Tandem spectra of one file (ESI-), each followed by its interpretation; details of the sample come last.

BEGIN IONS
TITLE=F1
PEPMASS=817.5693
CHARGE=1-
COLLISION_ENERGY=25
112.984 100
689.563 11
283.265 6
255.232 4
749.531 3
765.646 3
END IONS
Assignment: The ion is C41H83N2NaO10P-. Another ion of the same compound would help confirm this. Elutes at 8.6 min.

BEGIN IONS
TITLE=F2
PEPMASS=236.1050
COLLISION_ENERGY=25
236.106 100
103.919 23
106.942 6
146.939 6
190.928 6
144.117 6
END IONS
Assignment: Reads as inorganic or metal-containing ion. A better scan would help confirm this. (p = 0.78) The spectrum may be mixed. Elutes at 8.4 min.

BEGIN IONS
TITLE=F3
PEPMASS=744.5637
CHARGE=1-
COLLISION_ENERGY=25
536.505 100 C34H66NO3-
698.558 98 C40H76NO8- loss of CH2O2
101.023 43
89.023 40
119.034 23
113.023 22
179.056 10 C6H11O6-
280.264 7 C18H34NO-
255.233 7 C16H31O2-
143.034 6
161.045 6 C6H9O5-
85.027 4
131.034 3
237.222 3
263.239 3
296.261 3
87.007 3
698.683 2
149.044 2
518.494 2
95.012 2
698.433 2
506.495 2
END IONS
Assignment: Ion formula probably C41H78NO10-. Another ion of the same compound would help confirm this. (p = 0.89). Elutes at 8.4 min.

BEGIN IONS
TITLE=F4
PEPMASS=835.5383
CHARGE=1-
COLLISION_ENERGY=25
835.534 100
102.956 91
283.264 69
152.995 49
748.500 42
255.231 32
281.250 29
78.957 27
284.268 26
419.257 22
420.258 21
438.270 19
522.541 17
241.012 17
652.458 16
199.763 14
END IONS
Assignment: The ion is C43H80O13P-. Elutes at 8.4 min.

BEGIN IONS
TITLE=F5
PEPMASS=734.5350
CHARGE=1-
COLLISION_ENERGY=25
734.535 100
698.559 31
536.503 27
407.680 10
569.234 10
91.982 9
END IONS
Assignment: The ion is C40H77ClNO8-. Another ion of the same compound would help confirm this. Elutes at 8.5 min.

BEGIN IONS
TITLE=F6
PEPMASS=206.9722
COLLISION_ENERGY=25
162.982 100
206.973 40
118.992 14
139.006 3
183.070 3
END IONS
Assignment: Reads as inorganic or metal-containing ion. (p = 0.80). Elutes at 8.1 min.

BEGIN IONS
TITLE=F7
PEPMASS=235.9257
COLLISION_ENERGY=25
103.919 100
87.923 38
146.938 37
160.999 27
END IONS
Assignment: Reads as inorganic or metal-containing ion. (p = 0.65). Elutes at 8.6 min.

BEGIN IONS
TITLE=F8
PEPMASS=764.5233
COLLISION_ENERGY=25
303.233 100 C20H31O2-
255.233 46 C16H31O2-
241.217 41 C15H29O2-
281.249 40 C18H33O2-
704.524 37
580.770 14
580.856 13
764.515 13 C43H75NO8P- precursor
227.202 12 C14H27O2-
269.249 10 C17H33O2-
277.217 9 C18H29O2-
107.979 8
359.661 6
195.838 6
660.657 6
452.670 5
END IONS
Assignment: C43H75NO8P-; most likely C43H76NO8P as [M-H]-. No structure assigned. Likely class: Glycerophospholipids. (p = 0.86). Elutes at 8.6 min.

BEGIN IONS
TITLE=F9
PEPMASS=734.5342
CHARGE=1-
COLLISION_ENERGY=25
734.534 100 C40H77ClNO8- precursor
698.557 42 C40H76NO8- loss of HCl
536.505 26 C34H66NO3- loss of C6H11ClO5
101.022 10
140.950 9
END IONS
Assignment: Probably HexCer 34:1;O2, C40H77NO8, as [M+Cl]-. Another ion of the same compound would help confirm this. (p = 0.83). Elutes at 8.6 min.

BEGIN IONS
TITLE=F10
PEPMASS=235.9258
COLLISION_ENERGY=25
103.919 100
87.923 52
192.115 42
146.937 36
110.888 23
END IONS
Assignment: Reads as inorganic or metal-containing ion. (p = 0.65). Elutes at 8.4 min.

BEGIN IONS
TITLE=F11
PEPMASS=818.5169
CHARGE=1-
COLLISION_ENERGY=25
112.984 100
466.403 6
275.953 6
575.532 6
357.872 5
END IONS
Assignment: The ion is C40H78NNaO12P-. Another ion of the same compound would help confirm this. Elutes at 8.3 min.

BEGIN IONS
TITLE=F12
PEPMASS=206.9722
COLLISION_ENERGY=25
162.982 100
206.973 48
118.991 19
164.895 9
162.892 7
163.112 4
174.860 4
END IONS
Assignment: Reads as inorganic or metal-containing ion. (p = 0.80). Elutes at 8.6 min.

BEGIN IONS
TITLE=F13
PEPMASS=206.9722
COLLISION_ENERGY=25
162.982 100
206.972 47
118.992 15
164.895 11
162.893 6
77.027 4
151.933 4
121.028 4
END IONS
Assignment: Reads as inorganic or metal-containing ion. (p = 0.80). Elutes at 8.3 min.

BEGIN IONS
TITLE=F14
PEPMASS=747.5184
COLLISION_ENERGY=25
687.544 100
281.249 64 C18H33O2-
747.518 34 C40H76O10P- precursor
255.233 32 C16H31O2-
168.042 16 C8H8O4-•
152.995 7 C3H6O5P-
78.958 6
391.228 3
281.280 3
END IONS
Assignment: The ion is C40H76O10P-. Likely class: Glycerophospholipids. (p = 1.00) The spectrum may be mixed. Elutes at 8.4 min.

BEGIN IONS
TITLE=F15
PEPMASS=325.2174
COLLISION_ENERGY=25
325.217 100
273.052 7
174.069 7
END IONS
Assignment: Ion formula probably C22H29O2-. A better scan would help confirm this. Elutes at 8.4 min.

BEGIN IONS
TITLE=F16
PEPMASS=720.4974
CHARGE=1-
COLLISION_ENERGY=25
301.217 100 C20H29O2-
436.283 22 C21H43NO6P-
257.228 22 C19H29-
720.497 21 C41H71NO7P- precursor
418.273 8 C21H41NO5P-
203.181 4 C15H23-
140.011 3
491.763 2
78.957 2
END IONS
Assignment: A weak lead: PE O-36:6, C41H72NO7P, [M-H]-. (p = 0.52). Elutes at 8.6 min.

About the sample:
Source: Homo sapiens
Acquired on: Thermo Q Exactive Orbitrap
Sample: blank or medium control
Extract: methanol-chloroform lipid extraction
Material: renal cancer cells
Method: negative ion mode
Medium: DMEM with 10% fetal bovine serum
Genotype: control shRNA (shNC)
Strain: RCC4
Data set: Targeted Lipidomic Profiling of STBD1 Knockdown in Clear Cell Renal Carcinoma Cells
